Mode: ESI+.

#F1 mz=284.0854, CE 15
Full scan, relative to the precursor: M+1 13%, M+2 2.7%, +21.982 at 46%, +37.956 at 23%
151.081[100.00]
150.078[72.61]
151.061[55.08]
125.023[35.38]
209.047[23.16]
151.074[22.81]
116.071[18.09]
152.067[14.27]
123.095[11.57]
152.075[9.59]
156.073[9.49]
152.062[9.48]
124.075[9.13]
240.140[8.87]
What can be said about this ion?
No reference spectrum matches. No formula scored well. Low-mass fragments fit 116.071 C5H10NO2+. Retention time: 0.8 min.

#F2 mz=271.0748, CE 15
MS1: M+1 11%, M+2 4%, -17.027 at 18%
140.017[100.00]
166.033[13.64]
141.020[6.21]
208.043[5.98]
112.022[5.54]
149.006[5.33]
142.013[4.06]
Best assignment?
Assigned ions: 208.043 C10H10NO2S+, 166.033 C8H8NOS+, 149.006 C8H5OS+, 142.013 C5H4NO4+, 140.017 C6H6NOS+, 112.022 C5H6NS+. [M+H]+ of C11H14N2O4S; a weak lead is 3-(Cystein-S-yl)paracetamol, CC(=O)Nc1ccc(O)c(SCC(N)C(=O)O)c1 or something close to it. Class: Carboxylic acids and derivatives. Retention time: 1.8 min.
Possible structures for C11H14N2O4S [M+H]+ (probability): 0.44 3-(Cystein-S-yl)paracetamol, CC(=O)Nc1ccc(O)c(SCC(N)C(=O)O)c1; 0.56 none of these

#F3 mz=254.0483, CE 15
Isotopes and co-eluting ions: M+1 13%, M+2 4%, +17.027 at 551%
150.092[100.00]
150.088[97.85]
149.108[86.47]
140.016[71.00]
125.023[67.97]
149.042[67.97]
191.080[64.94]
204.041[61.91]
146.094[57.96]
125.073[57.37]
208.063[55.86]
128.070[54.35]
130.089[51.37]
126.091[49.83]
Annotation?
The ion is C11H12NO4S+. This ion alone may not settle the call. Much of the strong signal is not assigned to this ion. Retention time: 1.8 min.

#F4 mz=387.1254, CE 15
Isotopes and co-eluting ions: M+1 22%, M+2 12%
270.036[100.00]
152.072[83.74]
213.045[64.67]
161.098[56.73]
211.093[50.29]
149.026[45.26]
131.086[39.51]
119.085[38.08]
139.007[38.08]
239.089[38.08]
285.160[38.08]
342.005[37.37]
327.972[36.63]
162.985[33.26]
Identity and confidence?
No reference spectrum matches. No formula scored well. Mass differences fit C6H8O6 to 211.093. Low-mass fragments fit 131.086 C10H11+. Retention time: 2.8 min.

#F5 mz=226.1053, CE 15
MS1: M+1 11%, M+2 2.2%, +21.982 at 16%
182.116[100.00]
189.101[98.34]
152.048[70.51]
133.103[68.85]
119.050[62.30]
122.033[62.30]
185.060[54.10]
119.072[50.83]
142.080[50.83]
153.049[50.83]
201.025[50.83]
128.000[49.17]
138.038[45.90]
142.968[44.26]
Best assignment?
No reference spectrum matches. Ranked ion formulas (unconfirmed): C11H16NO4+ 0.11. Mass differences fit CO2 to 182.116. Retention time: 3.0 min.

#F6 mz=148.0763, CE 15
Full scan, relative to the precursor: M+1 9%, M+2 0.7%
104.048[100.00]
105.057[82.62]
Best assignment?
The ion is C9H10NO+. A better scan would help confirm this. Much of the strong signal is not assigned to this ion. Retention time: 3.3 min.

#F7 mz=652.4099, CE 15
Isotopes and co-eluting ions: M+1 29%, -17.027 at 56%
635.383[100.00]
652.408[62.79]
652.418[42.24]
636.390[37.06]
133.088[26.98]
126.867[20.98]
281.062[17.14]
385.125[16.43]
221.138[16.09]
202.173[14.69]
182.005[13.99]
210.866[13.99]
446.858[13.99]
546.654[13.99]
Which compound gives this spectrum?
Best ion formula, uncertain: C35H58NO10+. The call may need more than this one scan. Retention time: 3.3 min.

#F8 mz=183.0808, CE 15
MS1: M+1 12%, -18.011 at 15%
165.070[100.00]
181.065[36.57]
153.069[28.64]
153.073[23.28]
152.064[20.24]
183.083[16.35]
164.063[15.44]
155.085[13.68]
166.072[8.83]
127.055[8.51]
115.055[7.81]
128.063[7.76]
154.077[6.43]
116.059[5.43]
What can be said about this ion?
Peaks explained: 165.070 C13H9+, 155.085 C12H11+, 153.069 C12H9+, 127.055 C10H7+, 115.055 C9H7+. Ion C13H11O+, likely [M+H]+ of C13H10O; structure open. Retention time: 3.5 min.

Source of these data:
Acquired on: Waters SYNAPT G2-S
